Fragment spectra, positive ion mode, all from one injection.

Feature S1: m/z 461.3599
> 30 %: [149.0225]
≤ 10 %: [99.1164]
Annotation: Best ion formula, uncertain: C29H49O4+. Confidence 0.72. Retention time: 53.5 min.
Assigned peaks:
- 149.0225: C8H5O3+
Candidates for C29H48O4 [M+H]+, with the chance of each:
- 1-O-decyl 2-O-undecyl benzene-1,2-dicarboxylate, CCCCCCCCCCCOC(=O)c1ccccc1C(=O)OCCCCCCCCCC 16%
- none of these 84%

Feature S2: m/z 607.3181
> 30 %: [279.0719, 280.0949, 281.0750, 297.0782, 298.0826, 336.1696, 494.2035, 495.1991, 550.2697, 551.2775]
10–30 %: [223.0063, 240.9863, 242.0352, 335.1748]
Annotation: Best ion formula, uncertain: C33H51O6P2+. The selected precursor is its M+2 isotope peak. Retention time: 53.8 min.

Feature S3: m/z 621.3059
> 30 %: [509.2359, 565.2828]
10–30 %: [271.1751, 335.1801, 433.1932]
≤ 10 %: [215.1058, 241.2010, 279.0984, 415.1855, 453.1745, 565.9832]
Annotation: C33H51O7P2+; most likely C33H50O7P2 as [M+H]+. No structure assigned. This scan alone may not settle the call. Confidence 0.89. Retention time: 54.0 min.
Assigned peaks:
- 509.2359: C30H39O3P2+
- 565.2828: C30H47O6P2+ (loss of C3H4O)
Candidates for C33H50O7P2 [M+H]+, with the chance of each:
- CC(C)(C)c1ccc(OP2OCC3(CO2)COP(=O)(Oc2ccc(C(C)(C)C)cc2C(C)(C)C)OC3)c(C(C)(C)C)c1 29%
- CC(C)(C)c1ccc(OP2(=O)OCC3(CO2)COP(=O)(c2ccc(C(C)(C)C)cc2C(C)(C)C)OC3)c(C(C)(C)C)c1 (in silico) 3%
- none of these 68%

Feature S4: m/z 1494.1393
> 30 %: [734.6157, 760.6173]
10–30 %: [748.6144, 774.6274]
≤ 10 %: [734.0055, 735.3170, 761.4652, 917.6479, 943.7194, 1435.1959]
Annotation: Best ion formula, uncertain: C80H164N2NaO16P2+. This ion alone may not settle the call. Much of the strong signal is not assigned to this ion. Retention time: 54.3 min.

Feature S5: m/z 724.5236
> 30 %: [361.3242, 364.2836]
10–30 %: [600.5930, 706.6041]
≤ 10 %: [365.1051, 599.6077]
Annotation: Ion formula C41H75NO7P+; adduct and structure open. This scan alone may not settle the call. Confidence 0.98. Retention time: 54.4 min.
Assigned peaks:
- 364.2836: C22H38NO3+

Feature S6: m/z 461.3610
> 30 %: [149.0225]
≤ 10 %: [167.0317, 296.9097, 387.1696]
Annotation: C29H49O4+; most likely C29H48O4 as [M+H]+. No structure assigned. Confidence 0.90. Retention time: 54.9 min.
Assigned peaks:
- 149.0225: C8H5O3+
Candidates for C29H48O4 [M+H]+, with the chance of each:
- 1-O-decyl 2-O-undecyl benzene-1,2-dicarboxylate, CCCCCCCCCCCOC(=O)c1ccccc1C(=O)OCCCCCCCCCC 16%
- 2-henicosoxycarbonylbenzoic acid, CCCCCCCCCCCCCCCCCCCCCOC(=O)c1ccccc1C(=O)O 10%
- 2-O-heptan-2-yl 1-O-tetradecyl benzene-1,2-dicarboxylate, CCCCCCCCCCCCCCOC(=O)c1ccccc1C(=O)OC(C)CCCCC 3%
- none of these 71%

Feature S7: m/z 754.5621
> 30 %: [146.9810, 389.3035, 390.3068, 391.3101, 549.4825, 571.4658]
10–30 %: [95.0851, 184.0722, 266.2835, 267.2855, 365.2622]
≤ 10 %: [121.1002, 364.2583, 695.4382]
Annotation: Fragments with one fitting formula: 121.1002 C9H13+, 95.0851 C7H11+. No formula scored well. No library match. Retention time: 55.1 min.

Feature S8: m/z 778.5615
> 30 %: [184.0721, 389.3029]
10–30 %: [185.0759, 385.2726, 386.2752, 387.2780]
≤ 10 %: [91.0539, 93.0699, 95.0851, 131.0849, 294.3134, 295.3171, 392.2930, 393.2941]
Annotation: Fragments with one fitting formula: 131.0849 C10H11+, 95.0851 C7H11+, 93.0699 C7H9+, 91.0539 C7H7+. No formula scored well. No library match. Retention time: 55.3 min.

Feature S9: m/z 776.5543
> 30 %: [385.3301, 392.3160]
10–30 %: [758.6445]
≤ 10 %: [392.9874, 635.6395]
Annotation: Ion formula C45H79NO7P+; adduct and structure open. This scan alone may not settle the call. Retention time: 55.4 min.

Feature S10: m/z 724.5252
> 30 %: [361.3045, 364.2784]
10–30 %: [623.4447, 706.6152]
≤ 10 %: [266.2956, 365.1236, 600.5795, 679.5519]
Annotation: Ion formula C41H75NO7P+; adduct and structure open. This scan alone may not settle the call. Retention time: 55.4 min.

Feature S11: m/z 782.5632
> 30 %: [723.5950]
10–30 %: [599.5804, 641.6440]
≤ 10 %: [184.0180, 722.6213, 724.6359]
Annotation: Ion formula C42H82NNaO8P+; adduct and structure open. This scan alone may not settle the call. Retention time: 55.5 min.

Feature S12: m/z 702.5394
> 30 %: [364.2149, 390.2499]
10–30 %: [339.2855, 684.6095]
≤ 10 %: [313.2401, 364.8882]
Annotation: Best ion formula, uncertain: C39H77NO7P+. Confidence 0.81. Retention time: 55.6 min.
Assigned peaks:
- 364.2149: C21H33O3P+•

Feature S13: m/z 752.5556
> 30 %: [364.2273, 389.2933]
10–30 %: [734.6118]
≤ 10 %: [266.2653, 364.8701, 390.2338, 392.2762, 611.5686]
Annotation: Best ion formula, uncertain: C43H79NO7P+. Retention time: 55.7 min.

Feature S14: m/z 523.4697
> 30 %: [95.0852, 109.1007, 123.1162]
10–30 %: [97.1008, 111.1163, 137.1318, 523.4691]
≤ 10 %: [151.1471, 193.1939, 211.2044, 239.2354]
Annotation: Best ion formula, uncertain: C33H63O4+. Retention time: 55.7 min.
Assigned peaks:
- 95.0852: C7H11+
- 97.1008: C7H13+
- 109.1007: C8H13+
- 111.1163: C8H15+
- 123.1162: C9H15+
- 137.1318: C10H17+
- 151.1471: C11H19+
- 211.2044: C14H27O+
- 239.2354: C16H31O+
- 523.4691: C33H63O4+ precursor

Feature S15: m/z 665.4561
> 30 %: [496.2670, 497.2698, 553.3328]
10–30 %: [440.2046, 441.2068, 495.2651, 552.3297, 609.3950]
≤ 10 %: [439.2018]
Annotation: Best ion formula, uncertain: C42H64O4P+. The selected precursor is its M+2 isotope peak. Retention time: 56.0 min.

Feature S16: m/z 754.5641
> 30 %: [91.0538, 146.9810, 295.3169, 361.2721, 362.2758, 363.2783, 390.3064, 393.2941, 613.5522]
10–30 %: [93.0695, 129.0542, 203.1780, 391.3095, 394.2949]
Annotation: Fragments with one fitting formula: 129.0542 C6H9O3+, 93.0695 C7H9+, 91.0538 C7H7+. Possible markers: 91.0538 (benzyl or tropylium). No formula scored well. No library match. Retention time: 56.2 min.

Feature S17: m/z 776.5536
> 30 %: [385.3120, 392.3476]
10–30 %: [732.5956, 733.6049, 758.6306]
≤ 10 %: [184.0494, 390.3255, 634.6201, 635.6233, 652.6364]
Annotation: Ion formula C45H79NO7P+; adduct and structure open. This scan alone may not settle the call. Retention time: 56.4 min.

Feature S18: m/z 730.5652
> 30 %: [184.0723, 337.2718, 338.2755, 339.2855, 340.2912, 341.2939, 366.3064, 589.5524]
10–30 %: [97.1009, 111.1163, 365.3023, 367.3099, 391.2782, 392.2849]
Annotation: Fragments with one fitting formula: 111.1163 C8H15+, 97.1009 C7H13+. No formula scored well. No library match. Retention time: 56.8 min.

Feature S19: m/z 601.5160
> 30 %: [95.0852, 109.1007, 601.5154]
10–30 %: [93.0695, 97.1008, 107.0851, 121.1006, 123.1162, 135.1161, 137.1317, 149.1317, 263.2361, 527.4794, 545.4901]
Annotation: C39H69O4+; most likely C39H70O5 as [M+H-H2O]+. No structure assigned. Confidence 0.85. Retention time: 57.0 min.
Assigned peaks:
- 93.0695: C7H9+
- 95.0852: C7H11+
- 97.1008: C7H13+
- 107.0851: C8H11+
- 109.1007: C8H13+
- 121.1006: C9H13+
- 123.1162: C9H15+
- 135.1161: C10H15+
- 137.1317: C10H17+
- 149.1317: C11H17+
- 263.2361: C18H31O+
- 527.4794: C36H63O2+ (loss of C3H6O2)
- 545.4901: C36H65O3+ (loss of C3H4O)
- 601.5154: C39H69O4+ precursor

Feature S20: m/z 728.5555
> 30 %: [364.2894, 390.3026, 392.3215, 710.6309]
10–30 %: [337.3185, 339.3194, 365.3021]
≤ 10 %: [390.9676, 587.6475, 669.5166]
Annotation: Best ion formula, uncertain: C41H79NO7P+. This scan alone may not settle the call. Retention time: 57.1 min.

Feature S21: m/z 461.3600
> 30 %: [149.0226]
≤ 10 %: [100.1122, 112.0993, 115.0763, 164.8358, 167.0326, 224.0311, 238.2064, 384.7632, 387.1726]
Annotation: C29H49O4+; most likely C29H48O4 as [M+H]+. No structure assigned. Confidence 0.91. Retention time: 57.2 min.
Assigned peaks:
- 149.0226: C8H5O3+
Candidates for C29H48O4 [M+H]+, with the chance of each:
- 1-O-decyl 2-O-undecyl benzene-1,2-dicarboxylate, CCCCCCCCCCCOC(=O)c1ccccc1C(=O)OCCCCCCCCCC 16%
- 2-henicosoxycarbonylbenzoic acid, CCCCCCCCCCCCCCCCCCCCCOC(=O)c1ccccc1C(=O)O 10%
- 2-O-heptan-2-yl 1-O-tetradecyl benzene-1,2-dicarboxylate, CCCCCCCCCCCCCCOC(=O)c1ccccc1C(=O)OC(C)CCCCC 3%
- none of these 71%

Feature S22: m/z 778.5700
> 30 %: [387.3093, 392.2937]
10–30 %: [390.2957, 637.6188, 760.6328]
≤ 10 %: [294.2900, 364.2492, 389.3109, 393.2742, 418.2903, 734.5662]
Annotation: Best ion formula, uncertain: C45H81NO7P+. Confidence 0.69. Retention time: 57.4 min.
Assigned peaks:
- 392.2937: C27H38NO+
- 393.2742: C20H42O5P+

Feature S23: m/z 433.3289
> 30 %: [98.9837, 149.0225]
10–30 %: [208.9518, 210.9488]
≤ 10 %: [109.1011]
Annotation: Best ion formula, uncertain: C27H45O4+. Much of the strong signal is not assigned to this ion. Retention time: 57.4 min.

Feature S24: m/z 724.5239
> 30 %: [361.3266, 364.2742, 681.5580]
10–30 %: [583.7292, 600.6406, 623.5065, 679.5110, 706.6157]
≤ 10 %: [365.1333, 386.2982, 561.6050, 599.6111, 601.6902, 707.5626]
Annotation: Ion formula C39H76NNaO7P+; adduct and structure open. This scan alone may not settle the call. Retention time: 57.6 min.

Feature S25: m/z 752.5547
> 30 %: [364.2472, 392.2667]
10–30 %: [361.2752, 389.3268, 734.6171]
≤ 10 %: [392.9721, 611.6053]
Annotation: Best ion formula, uncertain: C43H79NO7P+. Class: Glycerophospholipids. Confidence 0.73. Retention time: 57.7 min.
Assigned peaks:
- 361.2752: C26H35N+•
- 364.2472: C21H34NO4+
- 389.3268: C25H43NO2+•

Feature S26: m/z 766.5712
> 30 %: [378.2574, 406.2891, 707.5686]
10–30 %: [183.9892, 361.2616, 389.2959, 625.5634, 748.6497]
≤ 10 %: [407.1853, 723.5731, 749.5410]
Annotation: Ion formula C44H81NO7P+; adduct and structure open. This scan alone may not settle the call. Retention time: 57.8 min.

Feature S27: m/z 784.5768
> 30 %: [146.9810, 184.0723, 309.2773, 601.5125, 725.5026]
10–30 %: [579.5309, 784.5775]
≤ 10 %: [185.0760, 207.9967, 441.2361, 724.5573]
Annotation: Best ion formula, uncertain: C42H84NNaO8P+. Confidence 0.63. Retention time: 57.8 min.
Assigned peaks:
- 146.9810: C2H5NaO4P+
- 309.2773: C20H37O2+
- 601.5125: C37H70NaO4+
- 784.5775: C42H84NNaO8P+ precursor

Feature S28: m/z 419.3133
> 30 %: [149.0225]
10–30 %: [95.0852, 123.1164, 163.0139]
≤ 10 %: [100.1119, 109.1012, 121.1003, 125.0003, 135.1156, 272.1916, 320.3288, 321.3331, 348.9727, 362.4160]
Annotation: Best ion formula, uncertain: C26H43O4+. This spectrum alone may not be enough to confirm it. Confidence 0.69. Retention time: 57.9 min.
Assigned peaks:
- 95.0852: C7H11+
- 109.1012: C8H13+
- 121.1003: C9H13+
- 123.1164: C9H15+
- 135.1156: C10H15+
- 149.0225: C8H5O3+
Candidates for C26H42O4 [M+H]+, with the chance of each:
- Diisononyl phthalate, CC(C)CCCCCCOC(=O)c1ccccc1C(=O)OCCCCCCC(C)C 30%
- 2-(16-methylheptadecoxycarbonyl)benzoic acid, CC(C)CCCCCCCCCCCCCCCOC(=O)c1ccccc1C(=O)O 3%
- none of these 67%

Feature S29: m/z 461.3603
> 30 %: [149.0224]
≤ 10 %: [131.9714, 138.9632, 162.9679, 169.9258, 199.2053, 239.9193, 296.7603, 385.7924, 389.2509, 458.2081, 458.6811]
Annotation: Best ion formula, uncertain: C29H49O4+. Confidence 0.66. Retention time: 58.2 min.
Assigned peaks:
- 149.0224: C8H5O3+
Candidates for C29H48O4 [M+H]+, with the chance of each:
- 1-O-decyl 2-O-undecyl benzene-1,2-dicarboxylate, CCCCCCCCCCCOC(=O)c1ccccc1C(=O)OCCCCCCCCCC 18%
- 1-O-decyl 2-O-(9-methyldecyl) benzene-1,2-dicarboxylate, CCCCCCCCCCOC(=O)c1ccccc1C(=O)OCCCCCCCCC(C)C 9%
- 2-O-(8-methylnonyl) 1-O-undecyl benzene-1,2-dicarboxylate, CCCCCCCCCCCOC(=O)c1ccccc1C(=O)OCCCCCCCC(C)C 5%
- CCCCCCCCCCCCCCOC(=O)c1ccccc1C(=O)OC(C)CCC(C)C 3%
- none of these 65%

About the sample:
Sample origin: Mus musculus
Mass spectrometer: LTQ Orbitrap Velos Pro
Study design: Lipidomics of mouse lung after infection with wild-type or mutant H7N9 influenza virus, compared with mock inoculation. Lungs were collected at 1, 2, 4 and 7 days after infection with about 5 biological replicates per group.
Material: lung
Method: lipidomics LC-MS/MS positive mode, LTQ Orbitrap Velos Pro
Time: 1 days
Project: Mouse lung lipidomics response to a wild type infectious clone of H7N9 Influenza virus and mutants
Keywords: omics, lipidomics, H7N9
